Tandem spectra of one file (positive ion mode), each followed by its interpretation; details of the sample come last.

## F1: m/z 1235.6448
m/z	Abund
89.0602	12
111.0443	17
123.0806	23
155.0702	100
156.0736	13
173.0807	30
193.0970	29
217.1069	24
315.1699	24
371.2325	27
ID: Low-mass fragments fit 89.0602 C4H9O2+. It comes off at 5.5 min.

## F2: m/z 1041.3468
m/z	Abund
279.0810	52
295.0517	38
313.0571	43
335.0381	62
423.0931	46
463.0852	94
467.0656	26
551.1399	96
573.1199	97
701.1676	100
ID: No annotation. It comes off at 1.9 min.

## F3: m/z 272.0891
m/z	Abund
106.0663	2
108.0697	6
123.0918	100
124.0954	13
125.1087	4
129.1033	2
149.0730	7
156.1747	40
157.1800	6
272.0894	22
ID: Low-mass fragments fit 123.0918 C7H11N2+. It comes off at 0.7 min.

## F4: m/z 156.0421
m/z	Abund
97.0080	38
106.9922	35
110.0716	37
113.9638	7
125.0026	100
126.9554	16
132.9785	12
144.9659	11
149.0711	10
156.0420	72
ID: No annotation. It comes off at 0.9 min.

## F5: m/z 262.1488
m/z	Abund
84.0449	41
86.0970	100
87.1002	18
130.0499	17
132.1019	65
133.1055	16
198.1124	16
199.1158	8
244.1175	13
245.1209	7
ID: Ranked ion formulas (unconfirmed): C12H24NO3S+ (83% of fragment height). Low-mass fragments fit 130.0499 C5H8NO3+, 86.0970 C5H12N+, 84.0449 C4H6NO+. It comes off at 1.0 min.

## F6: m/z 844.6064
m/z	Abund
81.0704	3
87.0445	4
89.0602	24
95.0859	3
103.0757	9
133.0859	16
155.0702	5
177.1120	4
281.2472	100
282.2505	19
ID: Ion formula probably C42H86NO15+. It comes off at 7.3 min.
Ranked candidates for C42H82O15 [M+NH4]+: 0.13 CCCCCCC=CCCCCCCCC(=O)OCCOCCOCCOCCOCCOCCOCCOCCOCCOCCOCCOCCOCCO (in silico); 0.87 not listed
Peak formulas, by exact mass: m/z 89.0602 C4H9O2+; m/z 103.0757 C5H11O2+; m/z 177.1120 C8H17O4+; m/z 281.2472 C18H33O2+

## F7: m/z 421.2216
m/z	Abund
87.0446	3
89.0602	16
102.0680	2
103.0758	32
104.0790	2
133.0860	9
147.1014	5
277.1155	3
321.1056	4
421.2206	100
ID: Ion formula probably C18H38KO8+. Another ion of the same compound would help confirm this. It comes off at 3.4 min.
Peak formulas, by exact mass: m/z 87.0446 C4H7O2+; m/z 89.0602 C4H9O2+; m/z 103.0758 C5H11O2+; m/z 147.1014 C7H15O3+; m/z 421.2206 C18H38KO8+ precursor

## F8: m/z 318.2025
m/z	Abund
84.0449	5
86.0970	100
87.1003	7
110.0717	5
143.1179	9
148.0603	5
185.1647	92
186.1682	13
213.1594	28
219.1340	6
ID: [M+H]+ of C14H27N3O5; a weak lead is Ile-Ser-Val, CCC(C)C(N)C(=O)NC(CO)C(=O)NC(C(=O)O)C(C)C or something close to it. It comes off at 0.5 min.
Peak formulas, by exact mass: m/z 84.0449 C4H6NO+; m/z 86.0970 C5H12N+; m/z 110.0717 C5H8N3+; m/z 143.1179 C7H15N2O+; m/z 148.0603 C5H10NO4+; m/z 185.1647 C10H21N2O+; m/z 213.1594 C11H21N2O2+; m/z 219.1340 C9H19N2O4+ (C5H9NO lost)

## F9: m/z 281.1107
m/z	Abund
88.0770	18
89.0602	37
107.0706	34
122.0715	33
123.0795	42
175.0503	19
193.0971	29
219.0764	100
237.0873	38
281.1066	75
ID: Low-mass fragments fit 107.0706 C4H11O3+, 89.0602 C4H9O2+. It comes off at 1.0 min.

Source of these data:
Organism: Homo sapiens
MS platform: Q Exactive
Study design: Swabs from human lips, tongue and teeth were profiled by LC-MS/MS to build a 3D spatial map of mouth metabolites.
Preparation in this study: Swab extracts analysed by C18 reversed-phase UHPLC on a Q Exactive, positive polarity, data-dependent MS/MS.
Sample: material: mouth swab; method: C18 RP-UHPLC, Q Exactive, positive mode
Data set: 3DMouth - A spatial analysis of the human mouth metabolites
